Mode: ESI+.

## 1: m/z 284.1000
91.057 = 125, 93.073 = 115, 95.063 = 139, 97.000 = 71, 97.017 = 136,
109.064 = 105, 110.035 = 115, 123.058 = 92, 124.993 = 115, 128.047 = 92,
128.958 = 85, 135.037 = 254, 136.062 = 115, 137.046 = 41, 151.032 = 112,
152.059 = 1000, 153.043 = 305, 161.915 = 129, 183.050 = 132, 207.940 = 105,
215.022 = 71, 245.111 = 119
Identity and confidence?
Tentatively Guanosine, Nc1nc2c(ncn2C2OC(CO)C(O)C2O)c(=O)[nH]1 or a related isomer (C10H13N5O5, [M+H]+). Class: Purine nucleosides. (p = 0.55). Elutes at 43 s.
Peak assignments: 97.017 C4H3NO2+•; 109.064 C7H9O+; 110.035 C4H4N3O+; 136.062 C5H6N5+; 137.046 C5H5N4O+; 152.059 C7H8N2O2+•; 153.043 C7H7NO3+•; 183.050 C6H7N4O3+
Candidates for C10H13N5O5 [M+H]+, with the chance of each: 33% Guanosine, Nc1nc2c(ncn2C2OC(CO)C(O)C2O)c(=O)[nH]1; 3% Nc1nc2c(ncn2CC2OC(O)C(O)C2O)c(=O)[nH]1; 3% 7-beta-Ribofuranosylguanine, Nc1nc2ncn(C3OC(CO)C(O)C3O)c2c(=O)[nH]1; 61% none of these

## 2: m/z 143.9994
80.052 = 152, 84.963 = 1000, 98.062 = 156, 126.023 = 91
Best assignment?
Reads as inorganic or metal-containing ion. This scan alone may not settle the call. (p = 0.65). Elutes at 44 s.

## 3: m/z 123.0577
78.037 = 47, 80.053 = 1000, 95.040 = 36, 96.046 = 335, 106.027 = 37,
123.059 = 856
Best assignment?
Losses from the precursor: HCN to 96.046, HNCO to 80.053. Elutes at 49 s.

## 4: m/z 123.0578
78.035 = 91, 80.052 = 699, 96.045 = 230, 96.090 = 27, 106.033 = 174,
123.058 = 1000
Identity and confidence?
Losses from the precursor: HNCO to 80.052. By mass alone: 96.045 C5H6NO+, 78.035 C5H4N+. Elutes at 50 s.

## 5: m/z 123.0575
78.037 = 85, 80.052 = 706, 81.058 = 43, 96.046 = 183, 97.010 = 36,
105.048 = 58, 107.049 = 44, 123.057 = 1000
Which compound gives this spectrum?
Losses from the precursor: HCN to 96.046, HNCO to 80.052, CH3NO to 78.037. Elutes at 51 s.

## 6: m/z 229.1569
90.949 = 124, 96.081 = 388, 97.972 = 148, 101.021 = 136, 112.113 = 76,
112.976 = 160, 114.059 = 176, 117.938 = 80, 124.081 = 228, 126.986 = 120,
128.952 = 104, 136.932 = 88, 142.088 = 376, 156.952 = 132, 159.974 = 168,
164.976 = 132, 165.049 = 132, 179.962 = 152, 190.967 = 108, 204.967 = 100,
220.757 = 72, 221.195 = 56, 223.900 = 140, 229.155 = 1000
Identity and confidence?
By mass alone: 112.113 C7H14N+, 96.081 C6H10N+. Elutes at 52 s.

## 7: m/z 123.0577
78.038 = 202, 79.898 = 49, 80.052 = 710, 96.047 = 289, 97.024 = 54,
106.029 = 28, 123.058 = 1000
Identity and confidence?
Losses from the precursor: HCN to 96.047, HNCO to 80.052. Elutes at 53 s.

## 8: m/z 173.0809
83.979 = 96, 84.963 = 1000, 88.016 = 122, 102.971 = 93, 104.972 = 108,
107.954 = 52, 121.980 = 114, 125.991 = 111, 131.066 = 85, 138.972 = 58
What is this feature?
Reads as inorganic or metal-containing ion. (p = 0.80). Elutes at 57 s.

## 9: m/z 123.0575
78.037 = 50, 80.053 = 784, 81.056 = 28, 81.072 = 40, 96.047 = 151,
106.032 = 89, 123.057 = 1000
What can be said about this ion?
Losses from the precursor: HCN to 96.047, HNCO to 80.053. Elutes at 57 s.

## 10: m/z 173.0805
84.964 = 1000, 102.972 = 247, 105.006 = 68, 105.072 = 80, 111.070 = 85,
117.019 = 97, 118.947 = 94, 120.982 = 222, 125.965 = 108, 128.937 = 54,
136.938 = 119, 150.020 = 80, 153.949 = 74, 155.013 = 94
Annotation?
Tentative composition C8H13O4+. This scan alone may not settle the call. Some main peaks are unassigned, so the spectrum may be mixed. Elutes at 61 s.

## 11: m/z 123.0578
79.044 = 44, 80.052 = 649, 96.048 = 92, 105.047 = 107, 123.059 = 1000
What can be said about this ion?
Losses from the precursor: H2O to 105.047, HNCO to 80.052. Elutes at 67 s.

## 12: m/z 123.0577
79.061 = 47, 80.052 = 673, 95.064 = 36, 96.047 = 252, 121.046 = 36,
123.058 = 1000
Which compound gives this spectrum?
Losses from the precursor: HCN to 96.047, HNCO to 80.052. Elutes at 68 s.

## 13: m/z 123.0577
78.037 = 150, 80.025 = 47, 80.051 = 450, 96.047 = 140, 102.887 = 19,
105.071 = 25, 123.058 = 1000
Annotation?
Losses from the precursor: HCN to 96.047, HNCO to 80.051. Elutes at 69 s.

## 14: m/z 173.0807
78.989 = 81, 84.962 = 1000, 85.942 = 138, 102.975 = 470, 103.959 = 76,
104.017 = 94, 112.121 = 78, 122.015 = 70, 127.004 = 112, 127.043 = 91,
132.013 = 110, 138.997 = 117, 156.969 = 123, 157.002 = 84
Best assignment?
Tentative composition C8H13O4+. This scan alone may not settle the call. Some main peaks are unassigned, so the spectrum may be mixed. Elutes at 70 s.

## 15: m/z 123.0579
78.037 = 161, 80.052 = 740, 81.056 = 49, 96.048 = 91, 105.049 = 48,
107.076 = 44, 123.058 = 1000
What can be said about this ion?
Losses from the precursor: HCN to 96.048, HNCO to 80.052, CH3NO to 78.037. Elutes at 71 s.

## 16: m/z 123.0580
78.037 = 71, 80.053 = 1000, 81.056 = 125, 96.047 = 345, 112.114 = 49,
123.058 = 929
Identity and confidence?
Losses from the precursor: HCN to 96.047, HNCO to 80.053. Elutes at 73 s.

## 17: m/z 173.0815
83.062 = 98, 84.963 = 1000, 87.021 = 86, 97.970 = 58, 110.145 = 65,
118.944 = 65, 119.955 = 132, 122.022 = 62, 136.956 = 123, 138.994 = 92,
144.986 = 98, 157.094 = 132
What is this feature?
Tentative composition C8H13O4+. This scan alone may not settle the call. Some main peaks are unassigned, so the spectrum may be mixed. Elutes at 73 s.

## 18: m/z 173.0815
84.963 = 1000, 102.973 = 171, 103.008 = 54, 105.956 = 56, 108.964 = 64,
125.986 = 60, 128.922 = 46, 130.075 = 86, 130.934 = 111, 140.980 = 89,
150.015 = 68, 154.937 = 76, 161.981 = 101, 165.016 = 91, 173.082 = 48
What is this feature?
Reads as inorganic or metal-containing ion. (p = 0.80). Elutes at 74 s.

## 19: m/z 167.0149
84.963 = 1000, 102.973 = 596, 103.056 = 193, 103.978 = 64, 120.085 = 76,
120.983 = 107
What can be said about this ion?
Reads as inorganic or metal-containing ion. (p = 0.80). Elutes at 74 s.

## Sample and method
Organism or sample type: Mus musculus
Mass spectrometer: maXis
Sample: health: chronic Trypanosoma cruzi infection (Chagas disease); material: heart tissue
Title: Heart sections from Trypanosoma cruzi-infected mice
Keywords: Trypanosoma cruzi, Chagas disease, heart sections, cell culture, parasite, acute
